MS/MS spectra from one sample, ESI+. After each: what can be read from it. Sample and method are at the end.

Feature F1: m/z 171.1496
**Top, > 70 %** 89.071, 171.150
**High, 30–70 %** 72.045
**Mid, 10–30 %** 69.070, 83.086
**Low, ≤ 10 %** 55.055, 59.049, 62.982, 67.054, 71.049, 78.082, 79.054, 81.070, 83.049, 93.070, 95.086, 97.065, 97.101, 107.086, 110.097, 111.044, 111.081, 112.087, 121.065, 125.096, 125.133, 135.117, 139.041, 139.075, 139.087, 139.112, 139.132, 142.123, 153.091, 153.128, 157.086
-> [M+H]+ of C9H18N2O; best candidate, uncertain: 3-Cyclohexyl-1,1-dimethylurea, CN(C)C(=O)NC1CCCCC1. tR 14.4 min.
Peak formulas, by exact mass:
- 171.150 = C9H19N2O+ (precursor)
- 111.081 = C7H11O+ (C2H8N2 lost)
- 97.065 = C6H9O+ (C3H10N2 lost)
- 95.086 = C7H11+ (C2H8N2O lost)
- 93.070 = C7H9+ (C2H10N2O lost)
- 89.071 = C3H9N2O+ (C6H10 lost)
- 83.086 = C6H11+ (C3H8N2O lost)
- 72.045 = C3H6NO+ (C6H13N lost)
- 69.070 = C5H9+ (C4H10N2O lost)
- 55.055 = C4H7+ (C5H12N2O lost)
Possible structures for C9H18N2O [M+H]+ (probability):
- 3-Cyclohexyl-1,1-dimethylurea, CN(C)C(=O)NC1CCCCC1 0.60
- something else 0.40

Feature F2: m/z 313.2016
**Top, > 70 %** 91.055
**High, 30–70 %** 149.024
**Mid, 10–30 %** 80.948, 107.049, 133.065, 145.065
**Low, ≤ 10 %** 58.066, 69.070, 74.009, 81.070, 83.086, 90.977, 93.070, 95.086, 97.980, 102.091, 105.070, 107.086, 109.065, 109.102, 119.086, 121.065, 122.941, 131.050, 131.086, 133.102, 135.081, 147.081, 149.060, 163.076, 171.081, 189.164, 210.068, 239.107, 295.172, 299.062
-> Tentative composition C17H29O5+. This spectrum alone may not be enough to confirm it. tR 14.4 min.
Peak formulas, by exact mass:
- 163.076 = C10H11O2+ (C7H18O3 lost)
- 149.060 = C9H9O2+ (C8H20O3 lost)
- 149.024 = C8H5O3+ (C9H24O2 lost)
- 147.081 = C10H11O+ (C7H18O4 lost)
- 145.065 = C10H9O+ (C7H20O4 lost)
- 135.081 = C9H11O+ (C8H18O4 lost)
- 133.065 = C9H9O+ (C8H20O4 lost)
- 131.050 = C9H7O+ (C8H22O4 lost)
- 121.065 = C8H9O+ (C9H20O4 lost)
- 107.049 = C7H7O+
- 105.070 = C8H9+
- 95.086 = C7H11+
- 91.055 = C7H7+
- 81.070 = C6H9+

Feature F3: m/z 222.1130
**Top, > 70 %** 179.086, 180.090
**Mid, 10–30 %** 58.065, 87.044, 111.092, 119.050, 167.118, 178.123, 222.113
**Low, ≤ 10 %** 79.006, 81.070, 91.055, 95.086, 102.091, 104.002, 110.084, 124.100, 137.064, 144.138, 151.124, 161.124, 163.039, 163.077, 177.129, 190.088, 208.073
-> Tentative composition C12H16NO3+. tR 14.4 min.

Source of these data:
Mass spectrometer: Q Exactive
Preparation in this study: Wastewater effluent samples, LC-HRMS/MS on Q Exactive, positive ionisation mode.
Method: positive mode LC-MS/MS Q Exactive
Material: wastewater effluent
Title: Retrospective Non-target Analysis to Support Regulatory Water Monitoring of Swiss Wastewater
